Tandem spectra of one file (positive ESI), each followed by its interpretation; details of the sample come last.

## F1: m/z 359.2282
TOP, > 70 %: m/z 86.097 [C5H12N+]; 147.076 [C5H11N2O3+]
HIGH, 30–70 %: m/z 70.066 [C4H8N+]; 72.081 [C4H10N+]; 84.045 [C4H6NO+]; 130.050 [C5H8NO3+]
MID, 10–30 %: m/z 84.081 [C5H10N+]; 185.165 [C10H21N2O+ (C6H10N2O4 lost)]; 213.160 [C11H21N2O2+ (C5H10N2O3 lost)]; 261.126
What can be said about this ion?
[M+H]+ of C16H30N4O5; a weak lead is Leu-Val-Gln, CC(C)CC(N)C(=O)NC(C(=O)NC(CCC(N)=O)C(=O)O)C(C)C or something close to it. Eluted at 34 s.

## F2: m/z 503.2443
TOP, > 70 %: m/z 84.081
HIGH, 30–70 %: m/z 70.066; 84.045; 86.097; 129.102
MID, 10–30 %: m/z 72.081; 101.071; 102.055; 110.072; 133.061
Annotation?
Fragments with one fitting formula: 110.072 C5H8N3+, 102.055 C4H8NO2+, 101.071 C4H9N2O+, 86.097 C5H12N+, 84.081 C5H10N+, 84.045 C4H6NO+, 72.081 C4H10N+, 70.066 C4H8N+. Possible markers: 86.097 (leucine or isoleucine immonium), 84.081 (lysine or pipecolate immonium), 84.045 (glutamate or glutamine fragment). Eluted at 34 s.

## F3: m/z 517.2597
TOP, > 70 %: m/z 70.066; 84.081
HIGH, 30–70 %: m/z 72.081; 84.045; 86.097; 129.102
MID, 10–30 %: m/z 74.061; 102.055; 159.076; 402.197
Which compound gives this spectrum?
Fragments with one fitting formula: 159.076 C6H11N2O3+, 102.055 C4H8NO2+, 86.097 C5H12N+, 84.081 C5H10N+, 84.045 C4H6NO+, 74.061 C3H8NO+, 72.081 C4H10N+, 70.066 C4H8N+. Possible markers: 86.097 (leucine or isoleucine immonium), 84.081 (lysine or pipecolate immonium), 84.045 (glutamate or glutamine fragment). Formula candidates: C20H41N2O13+, score 0.30. Eluted at 35 s.

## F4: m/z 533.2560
TOP, > 70 %: m/z 86.097 [C5H12N+]
HIGH, 30–70 %: m/z 70.066 [C4H8N+]; 84.045 [C4H6NO+]; 84.081 [C5H10N+]; 187.144 [C9H19N2O2+]
MID, 10–30 %: m/z 72.081 [C4H10N+]; 74.061 [C3H8NO+]; 101.071 [C4H9N2O+]; 129.102 [C6H13N2O+]; 319.125 [C11H19N4O7+]
Best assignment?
C21H37N6O10+; most likely C21H36N6O10 as [M+H]+. No structure assigned. Eluted at 35 s.

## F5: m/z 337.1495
TOP, > 70 %: m/z 120.081 [C8H10N+]
HIGH, 30–70 %: m/z 177.102 [C10H13N2O+ (C5H8N2O4 lost)]
MID, 10–30 %: m/z 70.066 [C4H8N+]; 84.081 [C5H10N+]; 133.061 [C4H9N2O3+]; 205.097 [C11H13N2O2+ (C4H8N2O3 lost)]
LOW, ≤ 10 %: m/z 72.081 [C4H10N+]; 76.040 [C2H6NO2+]; 84.045 [C4H6NO+]; 86.097 [C5H12N+]
Which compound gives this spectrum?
[M+H]+ of C15H20N4O5; a weak lead is NCC(=O)NC(Cc1ccccc1)C(=O)NCC(=O)NCC(=O)O or something close to it. Eluted at 36 s.
Chance of each structure for C15H20N4O5 [M+H]+: 51% NCC(=O)NC(Cc1ccccc1)C(=O)NCC(=O)NCC(=O)O; 49% not listed

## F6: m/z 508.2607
TOP, > 70 %: m/z 86.097 [C5H12N+]
MID, 10–30 %: m/z 60.045 [C2H6NO+]; 70.066 [C4H8N+]; 74.061 [C3H8NO+]; 116.071 [C5H10NO2+]; 171.076 [C7H11N2O3+]; 189.087 [C7H13N2O4+]; 207.097 [C7H15N2O5+]; 284.160 [C13H22N3O4+]; 403.218 [C17H31N4O7+ (C3H7NO3 lost)]
Best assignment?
C20H38N5O10+; most likely C20H37N5O10 as [M+H]+. No structure assigned. Eluted at 37 s.

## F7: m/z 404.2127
TOP, > 70 %: m/z 86.097 [C5H12N+]
HIGH, 30–70 %: m/z 60.045 [C2H6NO+]; 70.066 [C4H8N+]; 72.081 [C4H10N+]; 74.061 [C3H8NO+]; 84.045 [C4H6NO+]; 84.081 [C5H10N+]; 110.071 [C5H8N3+]; 216.098 [C8H14N3O4+ (C8H16N2O3 lost)]
MID, 10–30 %: m/z 87.056 [C3H7N2O+]
What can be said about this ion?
Tentative composition C16H30N5O7+. Eluted at 38 s.

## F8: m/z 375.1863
TOP, > 70 %: m/z 86.097 [C5H12N+]
HIGH, 30–70 %: m/z 72.081 [C4H10N+]; 84.045 [C4H6NO+]; 84.081 [C5H10N+]; 102.055 [C4H8NO2+]
MID, 10–30 %: m/z 87.056 [C3H7N2O+]; 129.102 [C6H13N2O+]; 200.139 [C9H18N3O2+ (C6H9NO5 lost)]; 216.098 [C8H14N3O4+ (C7H13NO3 lost)]; 244.092 [C9H14N3O5+ (C6H13NO2 lost)]
Best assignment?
[M+H]+ of C15H26N4O7; a weak lead is Asn-Glu-Ile, CCC(C)C(NC(=O)C(CCC(=O)O)NC(=O)C(N)CC(N)=O)C(=O)O or something close to it. Eluted at 38 s.

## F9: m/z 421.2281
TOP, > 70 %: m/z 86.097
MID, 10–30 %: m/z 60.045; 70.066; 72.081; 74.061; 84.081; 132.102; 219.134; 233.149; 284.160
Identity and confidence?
Fragments with one fitting formula: 86.097 C5H12N+, 84.081 C5H10N+, 74.061 C3H8NO+, 72.081 C4H10N+, 70.066 C4H8N+, 60.045 C2H6NO+. Possible markers: 86.097 (leucine or isoleucine immonium), 70.066 (proline immonium). Formula candidates: C17H33N4O8+, score 0.35. Eluted at 38 s.

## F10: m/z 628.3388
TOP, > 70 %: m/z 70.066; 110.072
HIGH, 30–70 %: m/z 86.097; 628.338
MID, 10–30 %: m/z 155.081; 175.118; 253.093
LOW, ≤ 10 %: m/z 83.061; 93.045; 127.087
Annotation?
Fragments with one fitting formula: 110.072 C5H8N3+, 93.045 C5H5N2+, 86.097 C5H12N+, 83.061 C4H7N2+, 70.066 C4H8N+. Possible markers: 110.072 (histidine immonium), 86.097 (leucine or isoleucine immonium), 70.066 (proline immonium). Eluted at 40 s.

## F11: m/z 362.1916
TOP, > 70 %: m/z 86.097 [C5H12N+]
HIGH, 30–70 %: m/z 136.062 [C4H10NO4+]; 215.139 [C10H19N2O3+ (C5H9NO4 lost)]
MID, 10–30 %: m/z 74.061 [C3H8NO+]; 84.045 [C4H6NO+]; 102.055 [C4H8NO2+]; 120.066 [C4H10NO3+]; 152.057 [C4H10NO5+]; 187.144 [C9H19N2O2+ (C6H9NO5 lost)]; 243.133 [C11H19N2O4+ (C4H9NO3 lost)]
What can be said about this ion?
[M+H]+ of C15H27N3O7; a weak lead is Ile-Glu-Thr, CCC(C)C(N)C(=O)NC(CCC(=O)O)C(=O)NC(C(=O)O)C(C)O or something close to it. Class: Polypeptides. Eluted at 41 s.
Chance of each structure for C15H27N3O7 [M+H]+: 42% Ile-Glu-Thr, CCC(C)C(N)C(=O)NC(CCC(=O)O)C(=O)NC(C(=O)O)C(C)O; 7% Leu-Glu-Thr, CC(C)CC(N)C(=O)NC(CCC(=O)O)C(=O)NC(C(=O)O)C(C)O; 51% not listed

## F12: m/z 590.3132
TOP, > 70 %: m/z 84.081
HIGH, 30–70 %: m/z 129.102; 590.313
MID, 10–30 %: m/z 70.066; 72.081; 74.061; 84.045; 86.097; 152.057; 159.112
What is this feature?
Fragments with one fitting formula: 86.097 C5H12N+, 84.081 C5H10N+, 84.045 C4H6NO+, 74.061 C3H8NO+, 72.081 C4H10N+, 70.066 C4H8N+. Possible markers: 86.097 (leucine or isoleucine immonium), 84.081 (lysine or pipecolate immonium), 84.045 (glutamate or glutamine fragment). Eluted at 41 s.

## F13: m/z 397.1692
TOP, > 70 %: m/z 110.072 [C5H8N3+]; 397.169 [C15H26N4NaO7+ (precursor)]
MID, 10–30 %: m/z 60.045 [C2H6NO+]; 70.066 [C4H8N+]; 84.045 [C4H6NO+]; 84.081 [C5H10N+]; 86.097 [C5H12N+]; 120.081 [C8H10N+]; 251.150; 284.085 [C9H15N3NaO6+ (C6H11NO lost)]
What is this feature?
Tentative composition C15H26N4NaO7+. Eluted at 42 s.

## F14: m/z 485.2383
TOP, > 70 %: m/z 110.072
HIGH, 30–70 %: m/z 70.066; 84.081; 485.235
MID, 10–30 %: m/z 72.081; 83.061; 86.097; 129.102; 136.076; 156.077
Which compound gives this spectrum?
Fragments with one fitting formula: 156.077 C6H10N3O2+, 136.076 C8H10NO+, 86.097 C5H12N+, 84.081 C5H10N+, 83.061 C4H7N2+, 72.081 C4H10N+, 70.066 C4H8N+. Possible markers: 86.097 (leucine or isoleucine immonium), 84.081 (lysine or pipecolate immonium), 70.066 (proline immonium). Formula candidates: C25H33N4O6+, score 0.08. Eluted at 43 s.

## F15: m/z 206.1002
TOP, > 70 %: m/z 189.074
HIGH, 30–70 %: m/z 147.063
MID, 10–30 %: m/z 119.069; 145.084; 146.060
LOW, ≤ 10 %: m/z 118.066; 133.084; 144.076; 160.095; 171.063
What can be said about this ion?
Reads as magnesium adduct ion (MgC8H17NO2Na+). Eluted at 43 s.

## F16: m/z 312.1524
TOP, > 70 %: m/z 70.066 [C4H8N+]; 312.153 [C12H23N3NaO5+ (precursor)]
HIGH, 30–70 %: m/z 84.081 [C5H10N+]; 180.088 [C6H14NO5+ (C6H9N2Na lost)]
MID, 10–30 %: m/z 72.081 [C4H10N+]; 84.045 [C4H6NO+]; 110.072 [C5H8N3+]; 120.081 [C8H10N+ (C4H13N2NaO5 lost)]; 129.102 [C6H13N2O+ (C6H10NNaO4 lost)]; 215.139 [C10H19N2O3+ (C2H4NNaO2 lost)]
Annotation?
Tentative composition C12H23N3NaO5+. This ion alone may not settle the call. Eluted at 44 s.

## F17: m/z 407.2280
TOP, > 70 %: m/z 70.066 [C4H8N+]; 86.097 [C5H12N+]
HIGH, 30–70 %: m/z 60.045 [C2H6NO+]; 84.045 [C4H6NO+]; 84.081 [C5H10N+]; 173.128 [C8H17N2O2+]; 188.071 [C11H10NO2+]; 207.097 [C7H15N2O5+]
MID, 10–30 %: m/z 110.071 [C5H8N3+]; 407.231 [C20H31N4O5+ (precursor)]
Which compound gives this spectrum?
C20H31N4O5+; most likely C20H30N4O5 as [M+H]+. No structure assigned. A better scan would help confirm this. Eluted at 45 s.
Chance of each structure for C20H30N4O5 [M+H]+: 20% O=C(O)C1CCCN1C(=O)C1CCCN1C(=O)C1CCCN1C(=O)C1CCCN1 (in silico); 3% O=C(OC(=O)C1CCCN1C(=O)C1CCCN1)C1CCCN1C(=O)C1CCCN1; 77% not listed

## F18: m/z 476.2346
TOP, > 70 %: m/z 86.097 [C5H12N+]
HIGH, 30–70 %: m/z 70.066 [C4H8N+]; 72.081 [C4H10N+]; 84.045 [C4H6NO+]; 84.081 [C5H10N+]
MID, 10–30 %: m/z 74.061 [C3H8NO+]; 101.071 [C4H9N2O+]; 102.055 [C4H8NO2+]; 129.102 [C6H13N2O+]; 157.134 [C8H17N2O+]
Annotation?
C19H34N5O9+; most likely C19H33N5O9 as [M+H]+. No structure assigned. Class: Polypeptides. Eluted at 46 s.

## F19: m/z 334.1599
TOP, > 70 %: m/z 86.097 [C5H12N+]
HIGH, 30–70 %: m/z 60.045 [C2H6NO+]; 132.102 [C6H14NO2+]; 157.061 [C6H9N2O3+ (C7H15NO4 lost)]; 175.071 [C6H11N2O4+ (C7H13NO3 lost)]; 203.066 [C7H11N2O5+ (C6H13NO2 lost)]
MID, 10–30 %: m/z 115.050 [C4H7N2O2+]; 159.092 [C10H11N2+ (C3H13NO7 lost)]; 173.128 [C8H17N2O2+ (C5H7NO5 lost)]; 201.123 [C9H17N2O3+ (C4H7NO4 lost)]
Annotation?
[M+H]+ of C13H23N3O7; a weak lead is Ser-Asp-Ile, CCC(C)C(NC(=O)C(CC(=O)O)NC(=O)C(N)CO)C(=O)O or something close to it. Eluted at 47 s.
Chance of each structure for C13H23N3O7 [M+H]+: 28% Ser-Asp-Ile, CCC(C)C(NC(=O)C(CC(=O)O)NC(=O)C(N)CO)C(=O)O; 7% Ser-Asp-Leu, CC(C)CC(NC(=O)C(CC(=O)O)NC(=O)C(N)CO)C(=O)O; 65% not listed

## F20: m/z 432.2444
TOP, > 70 %: m/z 72.081 [C4H10N+]; 86.097 [C5H12N+]
HIGH, 30–70 %: m/z 84.045 [C4H6NO+]; 110.072 [C5H8N3+]
MID, 10–30 %: m/z 70.066 [C4H8N+]; 74.061 [C3H8NO+]; 84.081 [C5H10N+]; 147.076 [C5H11N2O3+]; 159.076 [C6H11N2O3+]; 187.071 [C7H11N2O4+]
Identity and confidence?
Tentative composition C18H34N5O7+. Eluted at 48 s.

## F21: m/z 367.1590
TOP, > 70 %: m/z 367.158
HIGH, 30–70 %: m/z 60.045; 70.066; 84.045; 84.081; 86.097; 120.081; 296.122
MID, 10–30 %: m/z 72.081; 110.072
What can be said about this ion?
Fragments with one fitting formula: 120.081 C8H10N+, 86.097 C5H12N+, 84.081 C5H10N+, 84.045 C4H6NO+, 72.081 C4H10N+, 70.066 C4H8N+, 60.045 C2H6NO+. Possible markers: 120.081 (phenylalanine immonium), 86.097 (leucine or isoleucine immonium), 84.081 (lysine or pipecolate immonium). Eluted at 48 s.

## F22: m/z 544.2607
TOP, > 70 %: m/z 70.066 [C4H8N+]
HIGH, 30–70 %: m/z 374.155 [C15H24N3O8+ (C8H14N2O2 lost)]
MID, 10–30 %: m/z 72.081 [C4H10N+]; 84.045 [C4H6NO+]; 199.108 [C9H15N2O3+]; 227.102 [C10H15N2O4+]
LOW, ≤ 10 %: m/z 84.081 [C5H10N+]; 86.097 [C5H12N+]; 129.103 [C6H13N2O+]; 259.092
Annotation?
[M+H]+ of C23H37N5O10; a weak lead is CC(NC(=O)C(N)C(C)C)C(=O)N1CCCC1C(=O)NC(CCC(=O)O)C(=O)NC(CCC(=O)O)C(=O)O or something close to it. Class: Polypeptides. Eluted at 49 s.
Chance of each structure for C23H37N5O10 [M+H]+: 61% CC(NC(=O)C(N)C(C)C)C(=O)N1CCCC1C(=O)NC(CCC(=O)O)C(=O)NC(CCC(=O)O)C(=O)O; 5% CC(N)C(=O)NC(C(=O)N1CCCC1C(=O)NC(CCC(=O)O)C(=O)NC(CCC(=O)O)C(=O)O)C(C)C (in silico); 34% not listed

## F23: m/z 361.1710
TOP, > 70 %: m/z 86.097 [C5H12N+]
MID, 10–30 %: m/z 70.066 [C4H8N+]; 72.081 [C4H10N+]; 74.061 [C3H8NO+]; 84.045 [C4H6NO+]; 84.081 [C5H10N+]; 87.056 [C3H7N2O+]; 88.040 [C3H6NO2+]; 230.077 [C8H12N3O5+ (C6H13NO2 lost)]; 298.139 [C13H20N3O5+ (CH5NO2 lost)]
What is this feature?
[M+H]+ of C14H24N4O7; a weak lead is Asn-Asp-Ile, CCC(C)C(NC(=O)C(CC(=O)O)NC(=O)C(N)CC(N)=O)C(=O)O or something close to it. Class: Polypeptides. Eluted at 49 s.
Chance of each structure for C14H24N4O7 [M+H]+: 26% Asn-Asp-Ile, CCC(C)C(NC(=O)C(CC(=O)O)NC(=O)C(N)CC(N)=O)C(=O)O; 5% Asn-Asp-Leu, CC(C)CC(NC(=O)C(CC(=O)O)NC(=O)C(N)CC(N)=O)C(=O)O; 69% not listed

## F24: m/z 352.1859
TOP, > 70 %: m/z 136.076 [C8H10NO+]
HIGH, 30–70 %: m/z 70.066 [C4H8N+]; 72.081 [C4H10N+]; 86.097 [C5H12N+]; 120.081 [C8H10N+]; 235.144 [C13H19N2O2+ (C4H7NO3 lost)]
MID, 10–30 %: m/z 84.045 [C4H6NO+]; 84.081 [C5H10N+]; 110.071 [C5H8N3+]; 263.139 [C14H19N2O3+ (C3H7NO2 lost)]
What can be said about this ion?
[M+H]+ of C17H25N3O5; a weak lead is Val-Ala-Tyr, CC(NC(=O)C(N)C(C)C)C(=O)NC(Cc1ccc(O)cc1)C(=O)O or something close to it. Eluted at 51 s.
Chance of each structure for C17H25N3O5 [M+H]+: 36% Val-Ala-Tyr, CC(NC(=O)C(N)C(C)C)C(=O)NC(Cc1ccc(O)cc1)C(=O)O; 3% Ala-Val-Tyr, CC(N)C(=O)NC(C(=O)NC(Cc1ccc(O)cc1)C(=O)O)C(C)C; 61% not listed

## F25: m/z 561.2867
TOP, > 70 %: m/z 84.045 [C4H6NO+]; 86.097 [C5H12N+]
HIGH, 30–70 %: m/z 70.066 [C4H8N+]; 72.081 [C4H10N+]; 84.081 [C5H10N+]; 101.071 [C4H9N2O+]; 102.055 [C4H8NO2+]; 129.103 [C6H13N2O+]
MID, 10–30 %: m/z 197.129 [C10H17N2O2+]; 215.139 [C10H19N2O3+]
Best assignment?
C23H41N6O10+; most likely C23H40N6O10 as [M+H]+. No structure assigned. Eluted at 52 s.

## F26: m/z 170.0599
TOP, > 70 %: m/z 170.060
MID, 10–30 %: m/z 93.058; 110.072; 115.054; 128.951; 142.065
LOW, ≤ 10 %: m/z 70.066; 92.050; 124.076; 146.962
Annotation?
Composition C11H8NO+; not identified further. Eluted at 53 s.

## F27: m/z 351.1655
TOP, > 70 %: m/z 70.066 [C4H8N+]; 120.081 [C8H10N+]
HIGH, 30–70 %: m/z 84.081 [C5H10N+]; 86.097 [C5H12N+]
MID, 10–30 %: m/z 72.081 [C4H10N+]; 84.045 [C4H6NO+]; 129.102 [C6H13N2O+]; 147.076 [C5H11N2O3+]; 177.102 [C10H13N2O+ (C6H10N2O4 lost)]; 205.097 [C11H13N2O2+ (C5H10N2O3 lost)]
Which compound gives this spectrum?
Tentative composition C16H23N4O5+. Eluted at 54 s.
Chance of each structure for C16H22N4O5 [M+H]+: 18% Gly-Phe-Gln, NCC(=O)NC(Cc1ccccc1)C(=O)NC(CCC(N)=O)C(=O)O; 82% not listed

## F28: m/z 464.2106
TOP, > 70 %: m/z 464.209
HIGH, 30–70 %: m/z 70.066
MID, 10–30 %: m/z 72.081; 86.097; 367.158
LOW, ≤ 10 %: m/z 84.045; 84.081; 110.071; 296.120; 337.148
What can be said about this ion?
Fragments with one fitting formula: 110.071 C5H8N3+, 86.097 C5H12N+, 84.081 C5H10N+, 84.045 C4H6NO+, 72.081 C4H10N+, 70.066 C4H8N+. Possible markers: 110.071 (histidine immonium), 86.097 (leucine or isoleucine immonium), 84.081 (lysine or pipecolate immonium). Formula candidates: C25H30N5O2S+, score 0.10. Eluted at 54 s.

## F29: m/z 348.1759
TOP, > 70 %: m/z 189.087 [C7H13N2O4+ (C7H13NO3 lost)]; 217.082 [C8H13N2O5+ (C6H13NO2 lost)]
HIGH, 30–70 %: m/z 60.045 [C2H6NO+]; 84.045 [C4H6NO+]; 86.097 [C5H12N+]; 126.055 [C6H8NO2+]
MID, 10–30 %: m/z 102.055 [C4H8NO2+]; 132.102 [C6H14NO2+]; 136.062; 171.076 [C7H11N2O3+ (C7H15NO4 lost)]
Identity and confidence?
[M+H]+ of C14H25N3O7; a weak lead is Ser-Glu-Ile, CCC(C)C(NC(=O)C(CCC(=O)O)NC(=O)C(N)CO)C(=O)O or something close to it. Eluted at 55 s.
Chance of each structure for C14H25N3O7 [M+H]+: 12% Ser-Glu-Ile, CCC(C)C(NC(=O)C(CCC(=O)O)NC(=O)C(N)CO)C(=O)O; 12% Ser-Glu-Leu, CC(C)CC(NC(=O)C(CCC(=O)O)NC(=O)C(N)CO)C(=O)O; 76% not listed

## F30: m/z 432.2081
TOP, > 70 %: m/z 86.097 [C5H12N+]
HIGH, 30–70 %: m/z 72.081 [C4H10N+]; 84.045 [C4H6NO+]
MID, 10–30 %: m/z 70.066 [C4H8N+]; 74.061 [C3H8NO+]; 84.081 [C5H10N+]; 110.071 [C5H8N3+]; 129.102 [C6H13N2O+]; 159.076 [C6H11N2O3+]; 248.124 [C9H18N3O5+ (C8H12N2O3 lost)]
Annotation?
C17H30N5O8+; most likely C17H29N5O8 as [M+H]+. No structure assigned. Eluted at 57 s.

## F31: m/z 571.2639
TOP, > 70 %: m/z 110.072 [C5H8N3+]
HIGH, 30–70 %: m/z 70.066 [C4H8N+]; 343.197; 571.264 [C23H39N8O7S+ (precursor)]
MID, 10–30 %: m/z 72.081 [C4H10N+]; 84.045 [C4H6NO+]; 115.087 [C5H11N2O+]; 155.093 [C6H11N4O+]; 226.119 [C10H16N3O3+]; 266.124
Best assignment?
[M+H]+ of C23H38N8O7S; a weak lead is CSCCC(NC(=O)C(NC(=O)CNC(=O)C(CCC(N)=O)NC(=O)C(N)Cc1cnc[nH]1)C(C)C)C(=O)O or something close to it. Eluted at 59 s.
Chance of each structure for C23H38N8O7S [M+H]+: 59% CSCCC(NC(=O)C(NC(=O)CNC(=O)C(CCC(N)=O)NC(=O)C(N)Cc1cnc[nH]1)C(C)C)C(=O)O; 41% not listed

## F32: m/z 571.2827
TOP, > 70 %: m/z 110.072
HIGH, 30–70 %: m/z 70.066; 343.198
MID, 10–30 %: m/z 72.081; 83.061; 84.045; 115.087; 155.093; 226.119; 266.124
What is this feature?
Fragments with one fitting formula: 155.093 C6H11N4O+, 115.087 C5H11N2O+, 110.072 C5H8N3+, 84.045 C4H6NO+, 83.061 C4H7N2+, 72.081 C4H10N+, 70.066 C4H8N+. Possible markers: 110.072 (histidine immonium), 70.066 (proline immonium). Formula candidates: C22H43N4O13+, score 0.24. Eluted at 60 s.

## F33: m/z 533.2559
TOP, > 70 %: m/z 86.097 [C5H12N+]
HIGH, 30–70 %: m/z 70.066 [C4H8N+]; 84.045 [C4H6NO+]
MID, 10–30 %: m/z 60.045 [C2H6NO+]; 72.081 [C4H10N+]; 74.060 [C3H8NO+]; 101.071 [C4H9N2O+]; 102.055 [C4H8NO2+]; 129.103 [C6H13N2O+]; 187.144 [C9H19N2O2+]
What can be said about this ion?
Tentative composition C21H37N6O10+. Eluted at 61 s.

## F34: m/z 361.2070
TOP, > 70 %: m/z 86.097 [C5H12N+]
HIGH, 30–70 %: m/z 72.081 [C4H10N+]; 74.061 [C3H8NO+]
MID, 10–30 %: m/z 60.045 [C2H6NO+]; 70.066 [C4H8N+]; 84.045 [C4H6NO+]; 84.081 [C5H10N+]; 132.102 [C6H14NO2+]; 230.113 [C9H16N3O4+ (C6H13NO2 lost)]; 343.197 [C15H27N4O5+ (H2O lost)]
What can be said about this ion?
[M+H]+ of C15H28N4O6; a weak lead is Gln-Thr-Leu, CC(C)CC(NC(=O)C(NC(=O)C(N)CCC(N)=O)C(C)O)C(=O)O or something close to it. Eluted at 62 s.
Chance of each structure for C15H28N4O6 [M+H]+: 30% Gln-Thr-Leu, CC(C)CC(NC(=O)C(NC(=O)C(N)CCC(N)=O)C(C)O)C(=O)O; 11% Gln-Thr-Ile, CCC(C)C(NC(=O)C(NC(=O)C(N)CCC(N)=O)C(C)O)C(=O)O; 59% not listed

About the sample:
Source: Golden Syrian hamster
Mass spectrometer: Q Exactive Plus
Run details: health: uninfected; material: gut; method: C8 column, positive mode, Q Exactive Plus; treatment: antibiotics
Study: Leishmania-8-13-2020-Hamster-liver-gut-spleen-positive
